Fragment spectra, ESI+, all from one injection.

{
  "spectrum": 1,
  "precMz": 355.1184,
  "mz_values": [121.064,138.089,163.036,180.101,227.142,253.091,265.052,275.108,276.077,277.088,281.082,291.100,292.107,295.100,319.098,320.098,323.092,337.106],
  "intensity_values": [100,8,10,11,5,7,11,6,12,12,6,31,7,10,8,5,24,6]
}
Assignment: Tentative composition C20H19O6+. This scan alone may not settle the call. Confidence 0.82. Observed at 1.2 min.
Ranked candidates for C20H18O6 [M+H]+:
  Viridiol, COC1C(O)c2coc3c2C(C)(c2ccc4c(c2C3=O)CCC4=O)C1O (0.10)
  B-norviridiol lactone, COC1C(O)c2coc(=O)c3c2C(C)(c2ccc4c(c2-3)CCC4=O)C1O (0.03)
  something else (0.87)
Peak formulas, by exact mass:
  121.064 C8H9O+
  265.052 C16H9O4+ (C4H10O2 lost)
  275.108 C19H15O2+ (CH4O4 lost)
  277.088 C18H13O3+ (C2H6O3 lost)
  281.082 C17H13O4+ (C3H6O2 lost)
  291.100 C19H15O3+ (CH2O2 + H2O lost)
  295.100 C18H15O4+ (C2H4O2 lost)
  319.098 C20H15O4+ (2 H2O lost)
  323.092 C19H15O5+ (CH4O lost)
  337.106 C20H17O5+ (H2O lost)

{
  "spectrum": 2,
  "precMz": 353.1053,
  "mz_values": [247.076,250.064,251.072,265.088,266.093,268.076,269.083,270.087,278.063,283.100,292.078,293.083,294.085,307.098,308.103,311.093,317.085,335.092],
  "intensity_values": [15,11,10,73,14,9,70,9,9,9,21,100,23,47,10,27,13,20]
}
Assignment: [M+H]+ of C20H16O6; a weak lead is COc1cccc2c1C(=O)c1c(O)cc3c(c1C2=O)C(=O)CC(C)(O)C3 or something close to it. Confidence 0.56. Observed at 1.8 min.
Ranked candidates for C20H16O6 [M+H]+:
  COc1cccc2c1C(=O)c1c(O)cc3c(c1C2=O)C(=O)CC(C)(O)C3 (0.10)
  something else (0.90)
Peak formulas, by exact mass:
  247.076 C17H11O2+ (C3H6O4 lost)
  251.072 C16H11O3+ (C4H6O3 lost)
  265.088 C17H13O3+ (C3H4O3 lost)
  269.083 C16H13O4+ (C4H4O2 lost)
  283.100 C17H15O4+ (C3H2O2 lost)
  293.083 C18H13O4+ (C2H4O2 lost)
  307.098 C19H15O4+ (CH2O2 lost)
  311.093 C18H15O5+ (C2H2O lost)
  335.092 C20H15O5+ (H2O lost)

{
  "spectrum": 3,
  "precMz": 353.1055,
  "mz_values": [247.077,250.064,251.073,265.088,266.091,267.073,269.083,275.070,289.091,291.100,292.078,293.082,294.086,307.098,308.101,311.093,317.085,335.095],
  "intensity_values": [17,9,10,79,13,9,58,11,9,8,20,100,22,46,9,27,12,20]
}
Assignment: [M+H]+ of C20H16O6; a weak lead is COc1cccc2c1C(=O)c1c(O)cc3c(c1C2=O)C(=O)CC(C)(O)C3 or something close to it. Confidence 0.56. Observed at 1.8 min.
Ranked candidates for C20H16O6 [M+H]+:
  COc1cccc2c1C(=O)c1c(O)cc3c(c1C2=O)C(=O)CC(C)(O)C3 (0.10)
  something else (0.90)
Peak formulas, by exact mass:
  247.077 C17H11O2+ (C3H6O4 lost)
  251.073 C16H11O3+ (C4H6O3 lost)
  265.088 C17H13O3+ (C3H4O3 lost)
  269.083 C16H13O4+ (C4H4O2 lost)
  275.070 C18H11O3+ (C2H6O3 lost)
  291.100 C19H15O3+ (CH2O3 lost)
  293.082 C18H13O4+ (C2H4O2 lost)
  307.098 C19H15O4+ (CH2O2 lost)
  311.093 C18H15O5+ (C2H2O lost)

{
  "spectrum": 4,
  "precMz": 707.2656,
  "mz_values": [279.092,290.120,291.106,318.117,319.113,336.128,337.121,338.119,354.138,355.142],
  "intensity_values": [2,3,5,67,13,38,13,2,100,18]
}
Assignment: Tentative composition C40H39N2O10+. Confidence 0.70. Observed at 2.0 min.
Peak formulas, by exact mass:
  318.117 C13H20NO8+
  336.128 C13H22NO9+
  354.138 C13H24NO10+

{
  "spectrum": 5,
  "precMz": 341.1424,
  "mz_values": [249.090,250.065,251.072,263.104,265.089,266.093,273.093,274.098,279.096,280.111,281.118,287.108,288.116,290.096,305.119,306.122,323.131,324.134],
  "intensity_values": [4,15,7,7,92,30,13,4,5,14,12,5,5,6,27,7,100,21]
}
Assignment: Ion C20H21O5+, likely [M+H]+ of C20H20O5; structure open. Confidence 0.87. Observed at 2.0 min.
Ranked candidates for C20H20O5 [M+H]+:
  Hydranthomycin, COc1cccc2c1C(O)c1ccc3c(c1C2O)C(=O)CC(C)(O)C3 (0.27)
  Rubiginone L, COc1cccc2c1C(=O)c1ccc3c(c1C2O)C(O)CC(C)C3O (0.04)
  COc1cccc2c1Cc1c(O)cc3c(c1C2=O)C(O)CC(C)(O)C3 (0.04)
  something else (0.65)
Peak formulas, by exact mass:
  249.090 C17H13O2+ (C3H8O3 lost)
  251.072 C16H11O3+ (C4H10O2 lost)
  263.104 C18H15O2+ (C2H6O3 lost)
  265.089 C17H13O3+ (C3H8O2 lost)
  273.093 C19H13O2+ (CH8O3 lost)
  281.118 C18H17O3+ (C2H4O2 lost)
  287.108 C20H15O2+ (3 H2O lost)
  305.119 C20H17O3+ (2 H2O lost)
  323.131 C20H19O4+ (H2O lost)

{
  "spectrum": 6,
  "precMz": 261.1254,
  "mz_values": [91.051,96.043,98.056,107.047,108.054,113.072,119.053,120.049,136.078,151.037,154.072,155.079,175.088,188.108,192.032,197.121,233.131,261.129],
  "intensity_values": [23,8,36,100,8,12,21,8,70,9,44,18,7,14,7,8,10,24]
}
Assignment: [M+H]+ of C14H16N2O3; probably cyclo(tyrosyl-prolyl), O=C1NC(Cc2ccc(O)cc2)C(=O)N2CCCC12 or a near isomer. Likely class: Carboxylic acids and derivatives. Confidence 0.87. Observed at 1.0 min.
Ranked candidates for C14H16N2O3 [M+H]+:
  cyclo(tyrosyl-prolyl), O=C1NC(Cc2ccc(O)cc2)C(=O)N2CCCC12 (0.87)
  something else (0.13)
Peak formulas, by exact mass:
  91.051 C2H7N2O2+ (C12H10O lost)
  96.043 C5H6NO+ (C9H11NO2 lost)
  107.047 C7H7O+ (C7H10N2O2 lost)
  113.072 C5H9N2O+ (C9H8O2 lost)
  151.037 C8H7O3+ (C6H10N2 lost)
  175.088 C10H11N2O+ (C4H6O2 lost)
  188.108 C12H14NO+ (C2H3NO2 lost)
  233.131 C13H17N2O2+ (CO lost)

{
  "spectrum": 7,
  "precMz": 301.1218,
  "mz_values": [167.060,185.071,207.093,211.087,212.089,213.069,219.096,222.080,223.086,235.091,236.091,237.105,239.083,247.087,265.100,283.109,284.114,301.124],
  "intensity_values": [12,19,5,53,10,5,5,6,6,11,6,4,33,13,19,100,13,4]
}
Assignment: [M+H]+ of C16H16N2O4; best candidate, uncertain: 3,4,5-trihydroxy-1-(9H-pyrido[3,4-b]indol-1-yl)pentan-1-one, O=C(CC(O)C(O)CO)c1nccc2c1[nH]c1ccccc12. Confidence 0.52. Observed at 1.7 min.
Ranked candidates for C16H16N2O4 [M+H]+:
  3,4,5-trihydroxy-1-(9H-pyrido[3,4-b]indol-1-yl)pentan-1-one, O=C(CC(O)C(O)CO)c1nccc2c1[nH]c1ccccc12 (0.52)
  something else (0.48)
Peak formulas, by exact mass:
  167.060 C11H7N2+ (C5H10O4 lost)
  185.071 C11H9N2O+ (C5H8O3 lost)
  207.093 C14H11N2+ (C2H6O4 lost)
  211.087 C13H11N2O+ (C3H6O3 lost)
  223.086 C14H11N2O+ (C2H6O3 lost)
  236.091 C12H14NO4+ (C4H3N lost)
  237.105 C15H13N2O+ (CH2O2 + H2O lost)
  239.083 C14H11N2O2+ (C2H6O2 lost)
  247.087 C16H11N2O+ (3 H2O lost)
  265.100 C16H13N2O2+ (2 H2O lost)
  283.109 C16H15N2O3+ (H2O lost)

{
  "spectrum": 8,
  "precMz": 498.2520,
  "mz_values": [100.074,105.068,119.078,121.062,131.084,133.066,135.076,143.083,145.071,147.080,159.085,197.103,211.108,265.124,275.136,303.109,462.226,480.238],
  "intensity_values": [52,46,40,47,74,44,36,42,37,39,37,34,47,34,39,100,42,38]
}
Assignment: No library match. No confident formula. Losses from the precursor: H2O to 480.238, 2 H2O to 462.226. Observed at 2.1 min.

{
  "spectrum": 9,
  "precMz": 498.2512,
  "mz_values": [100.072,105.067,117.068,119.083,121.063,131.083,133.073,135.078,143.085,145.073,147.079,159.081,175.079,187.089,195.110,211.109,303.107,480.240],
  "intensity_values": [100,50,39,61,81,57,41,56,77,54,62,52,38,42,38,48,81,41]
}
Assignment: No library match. No confident formula. Losses from the precursor: H2O to 480.240. Observed at 2.1 min.

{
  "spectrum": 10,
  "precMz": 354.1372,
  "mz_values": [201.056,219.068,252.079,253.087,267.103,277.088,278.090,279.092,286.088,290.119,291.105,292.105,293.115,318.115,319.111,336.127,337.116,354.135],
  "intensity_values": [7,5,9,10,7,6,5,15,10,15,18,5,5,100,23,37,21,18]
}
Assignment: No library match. Formula candidates: C19H21N3O2P+, score 0.80. If right, neutral C19H20N3O2P, [M+H]+. Losses from the precursor: H2O to 336.127, 2 H2O to 318.115. Observed at 2.0 min.

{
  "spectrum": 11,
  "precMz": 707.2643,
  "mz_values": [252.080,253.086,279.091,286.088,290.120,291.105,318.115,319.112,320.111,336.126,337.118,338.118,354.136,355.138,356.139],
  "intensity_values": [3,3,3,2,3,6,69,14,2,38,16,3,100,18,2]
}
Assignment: Tentative composition C40H39N2O10+. Confidence 0.70. Observed at 2.0 min.

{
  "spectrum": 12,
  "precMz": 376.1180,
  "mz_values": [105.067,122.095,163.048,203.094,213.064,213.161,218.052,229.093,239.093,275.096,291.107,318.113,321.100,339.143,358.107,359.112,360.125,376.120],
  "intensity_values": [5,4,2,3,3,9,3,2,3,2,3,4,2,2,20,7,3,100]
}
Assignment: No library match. Formula candidates: C14H22N3O7S+, score 0.19. Losses from the precursor: H2O to 358.107. Observed at 2.0 min.

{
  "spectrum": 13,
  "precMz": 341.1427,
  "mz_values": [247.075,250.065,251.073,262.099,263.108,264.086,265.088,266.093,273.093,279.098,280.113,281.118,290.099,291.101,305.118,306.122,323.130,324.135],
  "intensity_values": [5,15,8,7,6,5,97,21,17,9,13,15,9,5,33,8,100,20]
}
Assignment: Ion C20H21O5+, likely [M+H]+ of C20H20O5; structure open. Confidence 0.86. Observed at 2.0 min.
Ranked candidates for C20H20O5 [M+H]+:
  Hydranthomycin, COc1cccc2c1C(O)c1ccc3c(c1C2O)C(=O)CC(C)(O)C3 (0.27)
  Rubiginone L, COc1cccc2c1C(=O)c1ccc3c(c1C2O)C(O)CC(C)C3O (0.04)
  COc1cccc2c1Cc1c(O)cc3c(c1C2=O)C(O)CC(C)(O)C3 (0.04)
  something else (0.65)
Peak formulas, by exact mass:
  247.075 C17H11O2+ (C3H10O3 lost)
  263.108 C18H15O2+ (C2H6O3 lost)
  265.088 C17H13O3+ (C3H8O2 lost)
  273.093 C19H13O2+ (CH8O3 lost)
  279.098 C18H15O3+ (C2H6O2 lost)
  281.118 C18H17O3+ (C2H4O2 lost)
  291.101 C19H15O3+ (CH6O2 lost)
  305.118 C20H17O3+ (2 H2O lost)
  323.130 C20H19O4+ (H2O lost)

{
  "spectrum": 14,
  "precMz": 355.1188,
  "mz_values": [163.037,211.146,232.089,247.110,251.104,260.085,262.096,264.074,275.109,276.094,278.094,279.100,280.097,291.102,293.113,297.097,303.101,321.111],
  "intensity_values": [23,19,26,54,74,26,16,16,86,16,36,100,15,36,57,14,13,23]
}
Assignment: Tentative composition C20H19O6+. Confidence 0.89. Observed at 1.7 min.
Ranked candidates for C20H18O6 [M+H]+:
  COc1cccc2c1C(O)C13C=CC4=C(C(=O)CC(C)(O)C4)C1(O3)C2=O (0.14)
  Carpanone, CC1C=C2C(=O)C=C3OCOC34Oc3cc5c(cc3C(C1C)C24)OCO5 (0.04)
  something else (0.82)
Peak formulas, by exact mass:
  163.037 C9H7O3+ (C11H12O3 lost)
  247.110 C18H15O+ (C2H4O5 lost)
  251.104 C17H15O2+ (C3H4O4 lost)
  275.109 C19H15O2+ (CH4O4 lost)
  279.100 C18H15O3+ (C2H4O3 lost)
  291.102 C19H15O3+ (CH2O2 + H2O lost)

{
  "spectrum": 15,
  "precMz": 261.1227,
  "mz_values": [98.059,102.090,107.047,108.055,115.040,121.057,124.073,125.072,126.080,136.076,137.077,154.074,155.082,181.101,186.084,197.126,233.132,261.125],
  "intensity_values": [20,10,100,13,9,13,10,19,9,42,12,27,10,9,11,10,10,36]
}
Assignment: Tentative composition C14H17N2O3+. Observed at 0.6 min.

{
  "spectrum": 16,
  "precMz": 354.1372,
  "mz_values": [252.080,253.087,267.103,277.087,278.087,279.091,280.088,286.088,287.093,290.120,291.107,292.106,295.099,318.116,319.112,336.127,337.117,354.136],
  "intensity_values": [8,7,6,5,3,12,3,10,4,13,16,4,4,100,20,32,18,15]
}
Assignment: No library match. Formula candidates: C19H21N3O2P+, score 0.81. If right, neutral C19H20N3O2P, [M+H]+. Losses from the precursor: H2O to 336.127, 2 H2O to 318.116. Observed at 1.9 min.

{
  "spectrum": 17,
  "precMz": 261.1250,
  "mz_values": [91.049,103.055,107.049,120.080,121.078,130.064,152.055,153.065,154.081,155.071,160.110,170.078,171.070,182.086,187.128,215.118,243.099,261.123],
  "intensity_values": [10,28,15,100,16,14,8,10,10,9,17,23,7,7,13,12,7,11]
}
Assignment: Tentative composition C14H17N2O3+. Confidence 0.79. Observed at 1.4 min.
Peak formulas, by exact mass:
  91.049 C2H7N2O2+ (C12H10O lost)
  103.055 C8H7+ (C6H10N2O3 lost)
  107.049 C7H7O+ (C7H10N2O2 lost)
  120.080 C8H10N+ (C6H7NO3 lost)
  121.078 C7H9N2+ (C7H8O3 lost)
  130.064 C9H8N+ (C5H9NO3 lost)
  153.065 C7H9N2O2+ (C7H8O lost)
  155.071 C8H11O3+ (C6H6N2 lost)
  160.110 C11H14N+ (C3H3NO3 lost)
  215.118 C13H15N2O+ (CH2O2 lost)
  261.123 C14H17N2O3+ precursor

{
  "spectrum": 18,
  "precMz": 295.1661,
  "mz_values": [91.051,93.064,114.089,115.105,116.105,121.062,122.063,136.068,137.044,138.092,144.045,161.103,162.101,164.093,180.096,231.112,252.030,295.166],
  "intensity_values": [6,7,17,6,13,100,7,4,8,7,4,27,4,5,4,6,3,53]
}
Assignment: Tentative composition C15H23N2O4+. The call may need more than this one scan. Confidence 0.64. Observed at 1.4 min.
Ranked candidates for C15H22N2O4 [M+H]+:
  H-Leu-Tyr-OH, CC(C)CC(N)C(=O)NC(Cc1ccc(O)cc1)C(=O)O (0.16)
  Ile-Tyr, CCC(C)C(N)C(=O)NC(Cc1ccc(O)cc1)C(=O)O (0.08)
  something else (0.76)
Peak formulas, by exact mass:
  91.051 C2H7N2O2+
  116.105 C6H14NO+ (C9H9NO3 lost)
  121.062 C3H9N2O3+ (C12H14O lost)
  138.092 C8H12NO+ (C7H11NO3 lost)
  164.093 C6H14NO4+ (C9H9N lost)
  231.112 C13H15N2O2+ (C2H8O2 lost)
  295.166 C15H23N2O4+ precursor

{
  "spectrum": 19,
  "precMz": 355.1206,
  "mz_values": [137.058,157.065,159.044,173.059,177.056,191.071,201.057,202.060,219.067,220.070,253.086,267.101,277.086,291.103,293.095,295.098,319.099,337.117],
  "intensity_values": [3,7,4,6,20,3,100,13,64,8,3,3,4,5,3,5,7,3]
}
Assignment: Ion C20H19O6+, likely [M+H]+ of C20H18O6; structure open. Some main peaks are unassigned, so the spectrum may be mixed. Observed at 2.2 min.

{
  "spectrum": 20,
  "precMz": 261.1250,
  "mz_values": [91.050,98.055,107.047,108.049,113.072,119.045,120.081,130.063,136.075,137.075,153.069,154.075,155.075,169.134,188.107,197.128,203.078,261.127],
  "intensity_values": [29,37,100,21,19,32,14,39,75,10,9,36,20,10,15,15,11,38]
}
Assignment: [M+H]+ of C14H16N2O3; a weak lead is cyclo(tyrosyl-prolyl), O=C1NC(Cc2ccc(O)cc2)C(=O)N2CCCC12 or something close to it. Confidence 0.56. Observed at 1.1 min.
Ranked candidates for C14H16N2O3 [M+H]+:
  cyclo(tyrosyl-prolyl), O=C1NC(Cc2ccc(O)cc2)C(=O)N2CCCC12 (0.56)
  something else (0.44)
Peak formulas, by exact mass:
  91.050 C2H7N2O2+ (C12H10O lost)
  107.047 C2H7N2O3+ (C12H10 lost)
  113.072 C5H9N2O+ (C9H8O2 lost)
  119.045 C3H7N2O3+ (C11H10 lost)
  120.081 C8H10N+ (C6H7NO3 lost)
  136.075 C8H10NO+ (C6H7NO2 lost)
  153.069 C12H9+ (C2H8N2O3 lost)
  188.107 C12H14NO+ (C2H3NO2 lost)

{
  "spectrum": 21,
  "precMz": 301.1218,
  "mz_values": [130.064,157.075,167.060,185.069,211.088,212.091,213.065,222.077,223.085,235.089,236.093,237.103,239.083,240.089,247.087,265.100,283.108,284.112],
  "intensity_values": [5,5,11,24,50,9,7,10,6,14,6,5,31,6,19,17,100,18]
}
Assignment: [M+H]+ of C16H16N2O4; best candidate, uncertain: 3,4,5-trihydroxy-1-(9H-pyrido[3,4-b]indol-1-yl)pentan-1-one, O=C(CC(O)C(O)CO)c1nccc2c1[nH]c1ccccc12. Confidence 0.53. Observed at 1.7 min.
Ranked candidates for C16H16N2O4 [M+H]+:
  3,4,5-trihydroxy-1-(9H-pyrido[3,4-b]indol-1-yl)pentan-1-one, O=C(CC(O)C(O)CO)c1nccc2c1[nH]c1ccccc12 (0.53)
  3,4,5-trihydroxy-2-(9H-pyrido[3,4-b]indol-1-yl)pentanal, O=CC(c1nccc2c1[nH]c1ccccc12)C(O)C(O)CO (0.04)
  something else (0.43)
Peak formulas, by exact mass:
  130.064 C9H8N+ (C7H9NO4 lost)
  157.075 C10H9N2+ (C6H8O4 lost)
  167.060 C11H7N2+ (C5H10O4 lost)
  211.088 C13H11N2O+ (C3H6O3 lost)
  213.065 C12H9N2O2+ (C4H8O2 lost)
  222.077 C11H12NO4+ (C5H5N lost)
  223.085 C14H11N2O+ (C2H6O3 lost)
  235.089 C15H11N2O+ (CH6O3 lost)
  237.103 C15H13N2O+ (CH2O2 + H2O lost)
  239.083 C14H11N2O2+ (C2H6O2 lost)
  247.087 C16H11N2O+ (3 H2O lost)
  265.100 C16H13N2O2+ (2 H2O lost)
  283.108 C16H15N2O3+ (H2O lost)

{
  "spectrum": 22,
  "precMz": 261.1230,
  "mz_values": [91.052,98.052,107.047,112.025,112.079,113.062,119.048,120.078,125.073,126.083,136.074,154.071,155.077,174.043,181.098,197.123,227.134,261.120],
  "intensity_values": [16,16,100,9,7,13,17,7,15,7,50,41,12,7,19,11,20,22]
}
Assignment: [M+H]+ of C14H16N2O3; a weak lead is cyclo(tyrosyl-prolyl), O=C1NC(Cc2ccc(O)cc2)C(=O)N2CCCC12 or something close to it. Likely class: Carboxylic acids and derivatives. Confidence 0.56. Observed at 0.6 min.
Ranked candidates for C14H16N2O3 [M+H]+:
  cyclo(tyrosyl-prolyl), O=C1NC(Cc2ccc(O)cc2)C(=O)N2CCCC12 (0.56)
  something else (0.44)
Peak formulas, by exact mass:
  91.052 C2H7N2O2+ (C12H10O lost)
  107.047 C7H7O+ (C7H10N2O2 lost)
  119.048 C8H7O+ (C6H10N2O2 lost)
  136.074 C8H10NO+ (C6H7NO2 lost)
  181.098 C9H13N2O2+ (C5H4O lost)
  261.120 C14H17N2O3+ precursor

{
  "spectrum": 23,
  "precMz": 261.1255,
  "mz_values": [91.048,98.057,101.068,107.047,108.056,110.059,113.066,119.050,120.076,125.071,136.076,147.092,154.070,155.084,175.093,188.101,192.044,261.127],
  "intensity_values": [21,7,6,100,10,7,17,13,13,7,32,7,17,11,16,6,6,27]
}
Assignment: [M+H]+ of C14H16N2O3; a weak lead is cyclo(tyrosyl-prolyl), O=C1NC(Cc2ccc(O)cc2)C(=O)N2CCCC12 or something close to it. Confidence 0.56. Observed at 1.0 min.
Ranked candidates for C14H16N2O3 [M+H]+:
  cyclo(tyrosyl-prolyl), O=C1NC(Cc2ccc(O)cc2)C(=O)N2CCCC12 (0.56)
  something else (0.44)
Peak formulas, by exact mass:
  91.048 C2H7N2O2+ (C12H10O lost)
  107.047 C7H7O+ (C7H10N2O2 lost)
  110.059 C6H8NO+ (C8H9NO2 lost)
  119.050 C8H7O+ (C6H10N2O2 lost)
  125.071 C6H9N2O+ (C8H8O2 lost)
  136.076 C8H10NO+ (C6H7NO2 lost)
  147.092 C9H11N2+ (C5H6O3 lost)
  155.084 C12H11+ (C2H6N2O3 lost)

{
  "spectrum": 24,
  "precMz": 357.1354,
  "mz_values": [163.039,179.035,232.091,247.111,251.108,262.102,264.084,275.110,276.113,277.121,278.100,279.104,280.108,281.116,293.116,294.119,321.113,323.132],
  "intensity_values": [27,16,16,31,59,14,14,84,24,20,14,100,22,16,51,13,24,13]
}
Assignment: Ion C20H21O6+, likely [M+H]+ of C20H20O6; structure open. Confidence 0.79. Observed at 1.7 min.
Peak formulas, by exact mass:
  163.039 C9H7O3+ (C11H14O3 lost)
  179.035 C9H7O4+ (C11H14O2 lost)
  247.111 C18H15O+ (C2H6O5 lost)
  251.108 C17H15O2+ (C3H6O4 lost)
  275.110 C19H15O2+ (CH6O4 lost)
  277.121 C19H17O2+ (CH4O4 lost)
  279.104 C18H15O3+ (C2H6O3 lost)
  281.116 C18H17O3+ (C2H4O3 lost)
  293.116 C19H17O3+ (CH2O2 + H2O lost)
  321.113 C20H17O4+ (2 H2O lost)

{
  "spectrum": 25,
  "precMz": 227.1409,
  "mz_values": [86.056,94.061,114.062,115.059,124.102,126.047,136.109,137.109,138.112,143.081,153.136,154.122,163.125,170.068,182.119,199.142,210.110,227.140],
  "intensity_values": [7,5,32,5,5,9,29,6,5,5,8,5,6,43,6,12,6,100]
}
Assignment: Tentative composition C11H19N2O3+. This scan alone may not settle the call. Observed at 1.1 min.

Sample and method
Source: Streptomyces sp. QL37
Acquired on: microTOF LC
Preparation in this study: Culture extracts diluted 1:10 and analysed by microTOF LC-MS; media controls diluted 1:10 or 1:100.
Sample: medium: R5 medium; genotype: overexpression of SARP under ermE promoter
Dataset: Streptomyces species QL37 standards
Tags: standards, pure compounds
